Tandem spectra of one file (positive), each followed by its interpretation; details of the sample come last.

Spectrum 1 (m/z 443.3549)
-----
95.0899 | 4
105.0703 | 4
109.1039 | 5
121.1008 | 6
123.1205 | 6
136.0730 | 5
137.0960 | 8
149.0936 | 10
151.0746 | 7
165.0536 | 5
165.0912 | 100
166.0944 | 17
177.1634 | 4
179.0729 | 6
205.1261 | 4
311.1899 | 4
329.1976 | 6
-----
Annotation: Low-mass fragments fit 137.0960 C9H13O+, 121.1008 C9H13+. Formula candidates: C26H51O3S+ (48% of fragment height). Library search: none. Eluted at 10.1 min.

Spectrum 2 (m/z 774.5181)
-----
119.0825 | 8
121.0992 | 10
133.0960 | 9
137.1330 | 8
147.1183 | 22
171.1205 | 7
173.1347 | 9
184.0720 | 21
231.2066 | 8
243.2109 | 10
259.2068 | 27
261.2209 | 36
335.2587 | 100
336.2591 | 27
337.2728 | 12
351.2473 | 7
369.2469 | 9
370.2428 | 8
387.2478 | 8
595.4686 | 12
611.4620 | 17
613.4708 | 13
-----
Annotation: Low-mass fragments fit 137.1330 C10H17+. No formula scored well. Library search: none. Eluted at 12.9 min.

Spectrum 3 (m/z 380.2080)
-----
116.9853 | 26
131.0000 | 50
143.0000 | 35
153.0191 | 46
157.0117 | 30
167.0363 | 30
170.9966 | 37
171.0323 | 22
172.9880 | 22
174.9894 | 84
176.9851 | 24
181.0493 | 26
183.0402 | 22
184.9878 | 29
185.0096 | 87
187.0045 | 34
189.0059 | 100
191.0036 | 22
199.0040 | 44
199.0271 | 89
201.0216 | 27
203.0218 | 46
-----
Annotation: Reads as metal adduct ion. Eluted at 12.0 min.

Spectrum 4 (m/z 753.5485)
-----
135.1184 | 6
149.1404 | 9
159.1205 | 8
173.1357 | 8
184.0743 | 10
215.1436 | 7 C15H19O+
233.2245 | 6
243.2007 | 6
261.2197 | 33 C16H30NaO+
313.2730 | 100 C19H37O3+
314.2741 | 27
335.2579 | 42 C21H35O3+
336.2463 | 6
336.2663 | 9
345.2380 | 7
359.2831 | 7
369.2536 | 7
551.3231 | 10
573.4955 | 7
607.3923 | 10
685.5644 | 8 C40H77O8+ (CHNaO2 lost)
694.5685 | 8
-----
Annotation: Tentative composition C41H78NaO10+. Eluted at 15.4 min.

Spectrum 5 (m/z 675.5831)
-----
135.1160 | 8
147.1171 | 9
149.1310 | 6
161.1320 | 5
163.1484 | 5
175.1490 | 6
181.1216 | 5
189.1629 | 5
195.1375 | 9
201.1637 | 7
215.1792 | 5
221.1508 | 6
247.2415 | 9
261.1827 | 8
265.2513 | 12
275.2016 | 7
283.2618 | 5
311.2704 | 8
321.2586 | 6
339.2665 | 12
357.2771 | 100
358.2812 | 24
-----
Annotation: Low-mass fragments fit 161.1320 C12H17+, 147.1171 C11H15+, 135.1160 C10H15+. No formula scored well. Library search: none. Eluted at 15.4 min.

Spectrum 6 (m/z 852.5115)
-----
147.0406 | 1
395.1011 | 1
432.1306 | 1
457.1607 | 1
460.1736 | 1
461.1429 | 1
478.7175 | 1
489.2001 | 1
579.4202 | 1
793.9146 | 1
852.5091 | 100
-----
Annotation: Tentative composition C45H74NO14+. Eluted at 3.2 min.

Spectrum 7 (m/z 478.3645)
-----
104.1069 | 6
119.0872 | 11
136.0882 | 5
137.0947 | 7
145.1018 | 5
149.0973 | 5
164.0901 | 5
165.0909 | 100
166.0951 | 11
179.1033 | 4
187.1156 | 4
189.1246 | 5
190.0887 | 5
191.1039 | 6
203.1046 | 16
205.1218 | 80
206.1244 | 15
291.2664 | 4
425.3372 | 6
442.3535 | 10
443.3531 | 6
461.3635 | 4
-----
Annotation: Low-mass fragments fit 104.1069 C5H14NO+. Formula candidates: C27H48N3O4+ (60% of fragment height). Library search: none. Eluted at 7.3 min.

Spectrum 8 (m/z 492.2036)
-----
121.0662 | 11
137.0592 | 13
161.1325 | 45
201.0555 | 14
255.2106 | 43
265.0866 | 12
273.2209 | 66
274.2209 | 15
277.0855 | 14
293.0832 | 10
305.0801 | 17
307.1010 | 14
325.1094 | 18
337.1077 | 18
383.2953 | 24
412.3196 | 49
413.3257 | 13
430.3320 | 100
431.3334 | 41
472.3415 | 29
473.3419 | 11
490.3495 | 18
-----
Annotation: Low-mass fragments fit 161.1325 C12H17+. No formula scored well. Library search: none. Eluted at 4.0 min.

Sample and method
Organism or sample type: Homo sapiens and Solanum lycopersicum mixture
Instrument: maXis
Study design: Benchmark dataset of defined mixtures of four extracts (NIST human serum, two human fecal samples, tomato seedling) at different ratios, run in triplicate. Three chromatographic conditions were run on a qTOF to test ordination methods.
Run details: serum percent: 0; extract: 70/30 methanol/water, SPE Oasis HLB; material: mixture of human serum (NIST SRM 1950), human fecal extracts and tomato seedling extract
Study: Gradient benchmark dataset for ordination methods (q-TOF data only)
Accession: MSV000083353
